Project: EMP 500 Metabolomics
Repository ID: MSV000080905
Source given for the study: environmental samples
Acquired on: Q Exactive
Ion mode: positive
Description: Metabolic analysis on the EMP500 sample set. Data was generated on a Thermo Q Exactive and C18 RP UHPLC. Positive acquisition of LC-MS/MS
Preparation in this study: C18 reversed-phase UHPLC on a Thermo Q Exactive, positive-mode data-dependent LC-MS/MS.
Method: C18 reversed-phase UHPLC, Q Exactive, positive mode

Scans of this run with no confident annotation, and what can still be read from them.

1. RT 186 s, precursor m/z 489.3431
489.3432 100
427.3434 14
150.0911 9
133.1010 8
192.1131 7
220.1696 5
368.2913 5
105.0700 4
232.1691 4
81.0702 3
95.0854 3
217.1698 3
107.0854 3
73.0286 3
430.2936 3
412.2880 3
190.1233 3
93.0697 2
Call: Fragments with one fitting formula: 133.1010 C10H13+, 107.0854 C8H11+, 105.0700 C8H9+, 95.0854 C7H11+, 93.0697 C7H9+, 81.0702 C6H9+, 73.0286 C3H5O2+. Formula candidates: C27H45N4O4+ 0.16.

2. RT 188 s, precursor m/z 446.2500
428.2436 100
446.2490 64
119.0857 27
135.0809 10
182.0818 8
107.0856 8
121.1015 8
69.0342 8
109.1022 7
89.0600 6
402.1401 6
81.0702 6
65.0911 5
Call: Fragments with one fitting formula: 135.0809 C9H11O+, 121.1015 C9H13+, 119.0857 C9H11+, 107.0856 C8H11+, 89.0600 C4H9O2+, 81.0702 C6H9+, 69.0342 C4H5O+.

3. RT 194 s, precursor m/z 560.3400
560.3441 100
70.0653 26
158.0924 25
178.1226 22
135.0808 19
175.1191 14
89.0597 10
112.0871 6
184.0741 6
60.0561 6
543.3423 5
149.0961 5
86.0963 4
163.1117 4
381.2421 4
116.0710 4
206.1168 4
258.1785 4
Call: Fragments with one fitting formula: 163.1117 C11H15O+, 158.0924 C6H12N3O2+, 149.0961 C10H13O+, 135.0808 C9H11O+, 116.0710 C5H10NO2+, 89.0597 C4H9O2+, 86.0963 C5H12N+, 70.0653 C4H8N+. Possible markers: 89.0597 (polyethylene glycol unit), 70.0653 (proline immonium).

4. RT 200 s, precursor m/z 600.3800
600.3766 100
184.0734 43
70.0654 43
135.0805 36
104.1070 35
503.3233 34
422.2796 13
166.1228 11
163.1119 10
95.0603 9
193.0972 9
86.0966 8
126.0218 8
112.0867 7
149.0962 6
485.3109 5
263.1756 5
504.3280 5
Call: Fragments with one fitting formula: 166.1228 C10H16NO+, 163.1119 C11H15O+, 149.0962 C10H13O+, 135.0805 C9H11O+, 112.0867 C5H10N3+, 104.1070 C5H14NO+, 95.0603 C5H7N2+, 86.0966 C5H12N+, 70.0654 C4H8N+. Possible markers: 104.1070 (choline), 70.0654 (proline immonium).

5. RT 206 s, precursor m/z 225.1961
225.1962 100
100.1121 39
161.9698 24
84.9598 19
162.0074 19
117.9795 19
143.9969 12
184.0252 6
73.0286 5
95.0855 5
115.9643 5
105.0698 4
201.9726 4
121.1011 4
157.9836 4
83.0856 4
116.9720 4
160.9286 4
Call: Likely Dicyclohexylurea, O=C(NC1CCCCC1)NC1CCCCC1 (C13H24N2O, [M+H]+).

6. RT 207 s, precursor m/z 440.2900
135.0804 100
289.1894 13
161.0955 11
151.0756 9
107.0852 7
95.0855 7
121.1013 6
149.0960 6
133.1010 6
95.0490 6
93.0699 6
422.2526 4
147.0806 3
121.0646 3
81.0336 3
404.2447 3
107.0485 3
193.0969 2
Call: Fragments with one fitting formula: 149.0960 C10H13O+, 135.0804 C9H11O+, 133.1010 C10H13+, 121.1013 C9H13+, 107.0852 C8H11+, 95.0855 C7H11+, 93.0699 C7H9+.

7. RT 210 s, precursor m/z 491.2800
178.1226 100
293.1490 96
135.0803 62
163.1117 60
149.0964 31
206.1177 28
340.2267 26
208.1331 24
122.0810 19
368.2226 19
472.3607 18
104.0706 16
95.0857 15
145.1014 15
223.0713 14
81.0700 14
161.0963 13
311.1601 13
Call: Fragments with one fitting formula: 163.1117 C11H15O+, 149.0964 C10H13O+, 145.1014 C11H13+, 122.0810 C4H12NO3+, 104.0706 C4H10NO2+, 95.0857 C7H11+, 81.0700 C6H9+.

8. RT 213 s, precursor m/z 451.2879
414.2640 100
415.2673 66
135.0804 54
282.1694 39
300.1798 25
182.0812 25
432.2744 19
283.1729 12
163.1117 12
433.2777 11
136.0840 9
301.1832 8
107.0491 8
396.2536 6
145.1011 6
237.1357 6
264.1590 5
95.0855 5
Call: Best ion formula, uncertain: C26H43O4S+. Much of the strong signal is not assigned to this ion.

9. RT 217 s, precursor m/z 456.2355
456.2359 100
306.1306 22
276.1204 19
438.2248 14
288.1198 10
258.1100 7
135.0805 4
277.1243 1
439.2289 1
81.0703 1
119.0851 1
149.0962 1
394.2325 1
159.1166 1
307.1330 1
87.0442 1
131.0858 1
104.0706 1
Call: Precursor loses H2O to 438.2248. Formula candidates: C19H39NO9P+ 0.68; C24H35NNaO6+ 0.26. Top candidate: [M+H]+ of C19H38NO9P. Assuming C19H39NO9P+: peaks explained: 438.2248 C19H37NO8P+, 306.1306 C9H25NO8P+, 288.1198 C9H23NO7P+, 276.1204 C8H23NO7P+, 258.1100 C8H21NO6P+, 135.0805 C9H11O+.

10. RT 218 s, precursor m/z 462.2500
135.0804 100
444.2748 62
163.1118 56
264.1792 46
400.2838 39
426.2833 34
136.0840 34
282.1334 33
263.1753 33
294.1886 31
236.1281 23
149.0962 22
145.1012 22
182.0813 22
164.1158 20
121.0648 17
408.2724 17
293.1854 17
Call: Fragments with one fitting formula: 163.1118 C11H15O+, 149.0962 C10H13O+, 145.1012 C11H13+, 135.0804 C9H11O+, 121.0648 C8H9O+.

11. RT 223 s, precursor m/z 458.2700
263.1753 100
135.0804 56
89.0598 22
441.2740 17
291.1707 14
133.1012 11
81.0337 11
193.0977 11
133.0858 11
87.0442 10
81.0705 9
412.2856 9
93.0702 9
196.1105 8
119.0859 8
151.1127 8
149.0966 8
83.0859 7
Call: Fragments with one fitting formula: 149.0966 C10H13O+, 135.0804 C9H11O+, 133.1012 C10H13+, 133.0858 C6H13O3+, 119.0859 C9H11+, 93.0702 C7H9+, 89.0598 C4H9O2+, 87.0442 C4H7O2+, 83.0859 C6H11+, 81.0705 C6H9+, 81.0337 C5H5O+. Possible markers: 89.0598 (polyethylene glycol unit).

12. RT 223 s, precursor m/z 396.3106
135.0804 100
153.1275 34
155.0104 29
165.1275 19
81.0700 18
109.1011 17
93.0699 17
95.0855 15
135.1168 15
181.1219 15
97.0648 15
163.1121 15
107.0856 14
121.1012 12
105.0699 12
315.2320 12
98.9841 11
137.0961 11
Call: C23H42NO4+; most likely C23H38O4 as [M+NH4]+. No structure assigned.
Peak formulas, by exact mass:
81.0700 = C6H9+
93.0699 = C7H9+
95.0855 = C7H11+
97.0648 = C6H9O+
105.0699 = C8H9+
107.0856 = C8H11+
109.1011 = C8H13+
121.1012 = C9H13+
135.0804 = C9H11O+
135.1168 = C10H15+
137.0961 = C9H13O+
153.1275 = C10H17O+
163.1121 = C11H15O+
165.1275 = C11H17O+
181.1219 = C11H17O2+
315.2320 = C21H31O2+ loss of C2H11NO2

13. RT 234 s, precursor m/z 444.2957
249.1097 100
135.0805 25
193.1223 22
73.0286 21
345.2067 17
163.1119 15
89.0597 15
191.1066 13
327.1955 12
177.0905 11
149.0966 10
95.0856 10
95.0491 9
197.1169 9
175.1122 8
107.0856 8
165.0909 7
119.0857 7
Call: Composition C23H42NO7+; not identified further. Likely class: Carboxylic acids and derivatives. This scan alone may not settle the call.
Peak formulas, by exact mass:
73.0286 = C3H5O2+
89.0597 = C4H9O2+
95.0491 = C6H7O+
95.0856 = C7H11+
107.0856 = C8H11+
119.0857 = C9H11+
135.0805 = C9H11O+
149.0966 = C10H13O+
163.1119 = C11H15O+
165.0909 = C10H13O2+
175.1122 = C12H15O+
177.0905 = C11H13O2+
191.1066 = C12H15O2+
193.1223 = C12H17O2+
197.1169 = C11H17O3+
327.1955 = C21H27O3+
345.2067 = C21H29O4+ loss of C2H13NO3

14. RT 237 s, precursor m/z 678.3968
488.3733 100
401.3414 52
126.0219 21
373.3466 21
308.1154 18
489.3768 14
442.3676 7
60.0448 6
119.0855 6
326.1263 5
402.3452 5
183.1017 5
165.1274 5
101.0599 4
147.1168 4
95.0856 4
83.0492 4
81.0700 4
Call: Fragments with one fitting formula: 119.0855 C9H11+, 60.0448 C2H6NO+.

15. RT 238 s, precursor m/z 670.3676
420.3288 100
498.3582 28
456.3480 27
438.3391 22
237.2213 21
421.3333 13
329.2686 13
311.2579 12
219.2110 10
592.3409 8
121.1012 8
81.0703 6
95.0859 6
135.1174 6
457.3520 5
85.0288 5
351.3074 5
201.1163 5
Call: Fragments with one fitting formula: 135.1174 C10H15+, 121.1012 C9H13+, 95.0859 C7H11+, 81.0703 C6H9+.

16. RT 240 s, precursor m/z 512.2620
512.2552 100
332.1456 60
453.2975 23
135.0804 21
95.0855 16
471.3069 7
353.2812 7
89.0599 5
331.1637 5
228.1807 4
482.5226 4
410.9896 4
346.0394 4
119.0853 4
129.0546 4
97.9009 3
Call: Fragments with one fitting formula: 135.0804 C9H11O+, 129.0546 C6H9O3+, 119.0853 C9H11+, 95.0855 C7H11+, 89.0599 C4H9O2+.

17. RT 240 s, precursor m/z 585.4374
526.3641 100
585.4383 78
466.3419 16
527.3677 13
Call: Precursor loses C3H9N to 526.3641. Formula candidates: C34H57N4O4+ 0.11.

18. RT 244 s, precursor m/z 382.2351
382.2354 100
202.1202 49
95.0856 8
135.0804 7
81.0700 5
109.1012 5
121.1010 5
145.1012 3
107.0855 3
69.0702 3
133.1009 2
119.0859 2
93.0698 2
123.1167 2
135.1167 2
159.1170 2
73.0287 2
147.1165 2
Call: Fragments with one fitting formula: 145.1012 C11H13+, 135.0804 C9H11O+, 133.1009 C10H13+, 121.1010 C9H13+, 109.1012 C8H13+, 107.0855 C8H11+, 95.0856 C7H11+, 81.0700 C6H9+, 69.0702 C5H9+. Formula candidates: C17H37NO6P+ 0.09.

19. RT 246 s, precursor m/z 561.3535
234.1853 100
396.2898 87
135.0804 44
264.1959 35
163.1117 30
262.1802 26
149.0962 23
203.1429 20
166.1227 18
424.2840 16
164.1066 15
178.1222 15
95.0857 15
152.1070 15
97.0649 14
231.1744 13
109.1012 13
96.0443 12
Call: Best ion formula, uncertain: C31H49N2O7+.
Peak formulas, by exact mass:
95.0857 = C7H11+
96.0443 = C5H6NO+
97.0649 = C6H9O+
109.1012 = C8H13+
135.0804 = C9H11O+
149.0962 = C10H13O+
152.1070 = C9H14NO+
163.1117 = C11H15O+
164.1066 = C10H14NO+
166.1227 = C10H16NO+
178.1222 = C11H16NO+
203.1429 = C14H19O+
231.1744 = C16H23O+
234.1853 = C15H24NO+
262.1802 = C16H24NO2+
264.1959 = C16H26NO2+
396.2898 = C26H38NO2+
424.2840 = C27H38NO3+

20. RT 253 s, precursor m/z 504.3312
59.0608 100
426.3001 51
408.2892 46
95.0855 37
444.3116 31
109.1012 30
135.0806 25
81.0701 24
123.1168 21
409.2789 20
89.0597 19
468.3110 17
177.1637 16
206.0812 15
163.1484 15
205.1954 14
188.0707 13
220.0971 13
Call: Best ion formula, uncertain: C29H46NO6+.
Peak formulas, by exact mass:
81.0701 = C6H9+
95.0855 = C7H11+
109.1012 = C8H13+
123.1168 = C9H15+
135.0806 = C9H11O+
163.1484 = C12H19+
177.1637 = C13H21+
188.0707 = C11H10NO2+
205.1954 = C15H25+
206.0812 = C11H12NO3+
220.0971 = C12H14NO3+
408.2892 = C27H38NO2+ loss of C2H8O4
426.3001 = C27H40NO3+ loss of C2H6O3
444.3116 = C27H42NO4+ loss of C2H4O2
468.3110 = C29H42NO4+ loss of 2 H2O

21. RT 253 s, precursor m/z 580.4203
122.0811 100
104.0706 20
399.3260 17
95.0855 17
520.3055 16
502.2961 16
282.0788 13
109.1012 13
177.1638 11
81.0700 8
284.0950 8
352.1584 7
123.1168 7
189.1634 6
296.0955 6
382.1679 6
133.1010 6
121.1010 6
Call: Best ion formula, uncertain: C33H58NO7+.
Peak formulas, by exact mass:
81.0700 = C6H9+
95.0855 = C7H11+
104.0706 = C4H10NO2+
109.1012 = C8H13+
121.1010 = C9H13+
122.0811 = C4H12NO3+
123.1168 = C9H15+
133.1010 = C10H13+
177.1638 = C13H21+
189.1634 = C14H21+
399.3260 = C27H43O2+

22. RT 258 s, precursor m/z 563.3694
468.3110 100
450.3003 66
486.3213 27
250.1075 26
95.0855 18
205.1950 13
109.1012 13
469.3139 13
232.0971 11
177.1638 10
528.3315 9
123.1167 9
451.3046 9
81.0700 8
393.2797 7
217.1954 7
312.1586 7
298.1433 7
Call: Best ion formula, uncertain: C31H51N2O7+.
Peak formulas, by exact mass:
81.0700 = C6H9+
95.0855 = C7H11+
109.1012 = C8H13+
123.1167 = C9H15+
177.1638 = C13H21+
205.1950 = C15H25+
217.1954 = C16H25+
232.0971 = C13H14NO3+
250.1075 = C13H16NO4+
298.1433 = C18H20NO3+
450.3003 = C29H40NO3+
468.3110 = C29H42NO4+ loss of C2H9NO3
486.3213 = C29H44NO5+ loss of C2H7NO2
528.3315 = C31H46NO6+ loss of H2O + NH3

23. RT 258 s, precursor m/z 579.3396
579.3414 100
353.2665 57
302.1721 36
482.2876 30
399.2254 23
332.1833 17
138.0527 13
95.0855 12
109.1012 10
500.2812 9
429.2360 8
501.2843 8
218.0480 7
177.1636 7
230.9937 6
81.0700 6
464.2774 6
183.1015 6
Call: Fragments with one fitting formula: 109.1012 C8H13+, 95.0855 C7H11+, 81.0700 C6H9+. Formula candidates: C32H48N2NaO6+ 0.08.

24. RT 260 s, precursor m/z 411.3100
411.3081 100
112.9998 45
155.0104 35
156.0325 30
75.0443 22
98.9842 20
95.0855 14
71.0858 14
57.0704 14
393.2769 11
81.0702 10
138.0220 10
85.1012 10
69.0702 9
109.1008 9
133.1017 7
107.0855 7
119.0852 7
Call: C22H44NaO5+; most likely C22H44O5 as [M+Na]+. No structure assigned. This ion alone may not settle the call.
Peak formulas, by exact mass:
57.0704 = C4H9+
69.0702 = C5H9+
71.0858 = C5H11+
75.0443 = C3H7O2+
81.0702 = C6H9+
85.1012 = C6H13+
95.0855 = C7H11+
107.0855 = C8H11+
109.1008 = C8H13+
119.0852 = C9H11+
133.1017 = C10H13+
411.3081 = precursor

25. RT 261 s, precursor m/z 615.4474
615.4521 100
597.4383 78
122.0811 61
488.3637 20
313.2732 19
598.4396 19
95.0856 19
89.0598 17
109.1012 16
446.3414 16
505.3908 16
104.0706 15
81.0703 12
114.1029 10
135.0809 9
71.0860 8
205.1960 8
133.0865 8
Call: Precursor loses H2O to 597.4383. Fragments with one fitting formula: 135.0809 C9H11O+, 133.0865 C6H13O3+, 122.0811 C4H12NO3+, 109.1012 C8H13+, 104.0706 C4H10NO2+, 95.0856 C7H11+, 89.0598 C4H9O2+, 81.0703 C6H9+, 71.0860 C5H11+. Possible markers: 89.0598 (polyethylene glycol unit).
